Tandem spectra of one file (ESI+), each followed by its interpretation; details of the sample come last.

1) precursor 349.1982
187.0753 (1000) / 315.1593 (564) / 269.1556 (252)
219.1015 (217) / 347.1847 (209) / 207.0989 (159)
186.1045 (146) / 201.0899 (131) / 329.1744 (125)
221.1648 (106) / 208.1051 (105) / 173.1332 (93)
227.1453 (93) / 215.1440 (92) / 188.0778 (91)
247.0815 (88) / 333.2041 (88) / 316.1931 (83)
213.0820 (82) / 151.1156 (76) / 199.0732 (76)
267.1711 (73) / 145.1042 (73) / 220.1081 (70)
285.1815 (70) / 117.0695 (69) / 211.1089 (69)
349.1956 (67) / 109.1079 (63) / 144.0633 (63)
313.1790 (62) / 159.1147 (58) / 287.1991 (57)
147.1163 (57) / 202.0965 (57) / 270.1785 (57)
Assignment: Best ion formula, uncertain: C20H29O5+. The call may need more than this one scan. RT 285 s.
Peak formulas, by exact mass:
- 315.1593: C19H23O4+ (CH6O lost)
- 269.1556: C18H21O2+ (C2H8O3 lost)
- 227.1453: C16H19O+
- 219.1015: C13H15O3+
- 215.1440: C15H19O+
- 187.0753: C12H11O2+
- 186.1045: C13H14O+•
- 173.1332: C13H17+
- 117.0695: C9H9+

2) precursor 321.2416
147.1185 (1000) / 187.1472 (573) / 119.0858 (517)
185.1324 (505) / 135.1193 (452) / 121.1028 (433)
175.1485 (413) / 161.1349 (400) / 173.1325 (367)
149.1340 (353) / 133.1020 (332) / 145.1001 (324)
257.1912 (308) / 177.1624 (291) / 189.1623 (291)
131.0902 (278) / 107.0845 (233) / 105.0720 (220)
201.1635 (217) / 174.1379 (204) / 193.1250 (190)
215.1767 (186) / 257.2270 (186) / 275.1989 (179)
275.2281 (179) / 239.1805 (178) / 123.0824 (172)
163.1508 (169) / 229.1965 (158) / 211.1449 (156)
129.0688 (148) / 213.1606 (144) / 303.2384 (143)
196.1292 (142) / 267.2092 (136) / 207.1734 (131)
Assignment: The ion is C20H33O3+. RT 277 s.

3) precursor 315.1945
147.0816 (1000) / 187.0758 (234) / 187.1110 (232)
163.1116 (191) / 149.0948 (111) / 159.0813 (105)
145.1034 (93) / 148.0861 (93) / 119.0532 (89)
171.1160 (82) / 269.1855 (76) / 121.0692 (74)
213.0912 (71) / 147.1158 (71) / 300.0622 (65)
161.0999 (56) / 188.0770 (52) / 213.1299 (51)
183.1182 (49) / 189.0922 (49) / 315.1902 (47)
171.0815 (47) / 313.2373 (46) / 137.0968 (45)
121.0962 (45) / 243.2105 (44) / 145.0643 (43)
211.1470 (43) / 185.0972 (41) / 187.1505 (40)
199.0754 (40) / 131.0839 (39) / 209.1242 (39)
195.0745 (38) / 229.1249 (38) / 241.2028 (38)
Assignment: Ion C20H27O3+, likely [M+H]+ of C20H26O3; structure open. RT 288 s.
Peak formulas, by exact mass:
- 243.2105: C18H27+ (C2O3 lost)
- 213.1299: C15H17O+
- 213.0912: C14H13O2+
- 199.0754: C13H11O2+
- 189.0922: C12H13O2+
- 187.0758: C12H11O2+
- 185.0972: C13H13O+
- 183.1182: C14H15+
- 171.0815: C12H11O+
- 163.1116: C11H15O+
- 159.0813: C11H11O+
- 147.0816: C10H11O+
- 137.0968: C9H13O+

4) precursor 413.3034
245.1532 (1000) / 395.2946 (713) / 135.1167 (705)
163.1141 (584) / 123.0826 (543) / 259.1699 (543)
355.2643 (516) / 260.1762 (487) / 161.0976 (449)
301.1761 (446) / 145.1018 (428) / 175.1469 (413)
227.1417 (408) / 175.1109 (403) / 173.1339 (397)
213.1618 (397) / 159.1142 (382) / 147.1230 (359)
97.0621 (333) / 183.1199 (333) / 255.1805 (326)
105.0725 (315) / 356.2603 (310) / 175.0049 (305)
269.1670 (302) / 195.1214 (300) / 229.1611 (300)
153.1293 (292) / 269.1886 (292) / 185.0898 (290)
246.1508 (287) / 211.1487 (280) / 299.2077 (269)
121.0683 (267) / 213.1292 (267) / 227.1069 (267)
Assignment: The ion is C27H41O3+. This scan alone may not settle the call. RT 293 s.

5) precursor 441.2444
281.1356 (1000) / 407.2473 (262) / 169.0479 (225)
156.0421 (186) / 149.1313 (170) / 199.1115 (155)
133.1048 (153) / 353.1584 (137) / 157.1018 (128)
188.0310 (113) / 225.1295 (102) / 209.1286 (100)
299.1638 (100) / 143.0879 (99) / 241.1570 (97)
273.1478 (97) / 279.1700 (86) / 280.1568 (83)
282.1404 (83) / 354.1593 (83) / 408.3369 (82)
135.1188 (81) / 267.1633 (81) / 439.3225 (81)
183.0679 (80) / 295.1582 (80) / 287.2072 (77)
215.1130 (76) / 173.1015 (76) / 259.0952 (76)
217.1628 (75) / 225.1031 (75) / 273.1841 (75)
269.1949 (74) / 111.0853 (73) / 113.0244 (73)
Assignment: By mass alone: 157.1018 C12H13+, 113.0244 C5H5O3+. No formula scored well. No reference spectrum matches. RT 300 s.

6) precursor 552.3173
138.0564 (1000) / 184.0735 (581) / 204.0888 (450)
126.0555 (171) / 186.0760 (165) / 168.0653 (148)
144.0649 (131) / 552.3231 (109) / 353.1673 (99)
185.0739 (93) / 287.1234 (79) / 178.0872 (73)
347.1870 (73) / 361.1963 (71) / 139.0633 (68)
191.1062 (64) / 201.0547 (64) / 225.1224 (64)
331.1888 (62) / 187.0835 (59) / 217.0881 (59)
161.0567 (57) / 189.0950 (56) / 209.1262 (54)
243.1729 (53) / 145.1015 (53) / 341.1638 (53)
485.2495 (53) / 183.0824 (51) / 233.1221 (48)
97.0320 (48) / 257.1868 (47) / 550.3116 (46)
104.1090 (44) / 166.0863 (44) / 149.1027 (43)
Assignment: By mass alone: 145.1015 C11H13+, 138.0564 C7H8NO2+. No formula scored well. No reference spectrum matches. RT 272 s.

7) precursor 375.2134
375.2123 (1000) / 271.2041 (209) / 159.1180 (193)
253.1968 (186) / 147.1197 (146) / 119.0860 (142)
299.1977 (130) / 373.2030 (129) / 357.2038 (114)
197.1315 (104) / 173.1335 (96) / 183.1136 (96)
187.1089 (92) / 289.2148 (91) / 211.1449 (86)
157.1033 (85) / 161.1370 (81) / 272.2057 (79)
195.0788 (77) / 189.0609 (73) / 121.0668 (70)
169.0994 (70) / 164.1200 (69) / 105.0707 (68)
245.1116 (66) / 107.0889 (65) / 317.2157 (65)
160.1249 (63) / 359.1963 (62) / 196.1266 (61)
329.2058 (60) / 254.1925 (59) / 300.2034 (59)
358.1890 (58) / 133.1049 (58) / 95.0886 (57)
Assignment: Precursor loses NH3 to 358.1890, H2O to 357.2038, C3H2O3 to 289.2148. By mass alone: 173.1335 C13H17+, 159.1180 C12H15+, 119.0860 C9H11+, 105.0707 C8H9+. No formula scored well. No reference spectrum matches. RT 271 s.

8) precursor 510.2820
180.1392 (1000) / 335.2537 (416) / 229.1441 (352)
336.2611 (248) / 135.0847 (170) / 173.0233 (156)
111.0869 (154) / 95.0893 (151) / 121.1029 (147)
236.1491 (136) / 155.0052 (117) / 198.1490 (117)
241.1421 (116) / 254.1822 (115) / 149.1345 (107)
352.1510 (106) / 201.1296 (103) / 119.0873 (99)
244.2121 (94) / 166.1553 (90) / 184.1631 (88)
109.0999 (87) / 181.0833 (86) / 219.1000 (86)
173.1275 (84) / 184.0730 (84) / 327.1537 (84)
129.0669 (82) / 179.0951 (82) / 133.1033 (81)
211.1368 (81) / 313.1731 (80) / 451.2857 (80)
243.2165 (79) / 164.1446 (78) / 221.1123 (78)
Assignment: By mass alone: 164.1446 C11H18N+, 121.1029 C9H13+. No formula scored well. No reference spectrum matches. RT 302 s.

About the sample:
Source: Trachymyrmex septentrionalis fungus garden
Mass spectrometer: maXis
Time: day 4
Treatment: untreated (dry)
Extract: dichloromethane:methanol 2:1
Material: fungus garden
Study: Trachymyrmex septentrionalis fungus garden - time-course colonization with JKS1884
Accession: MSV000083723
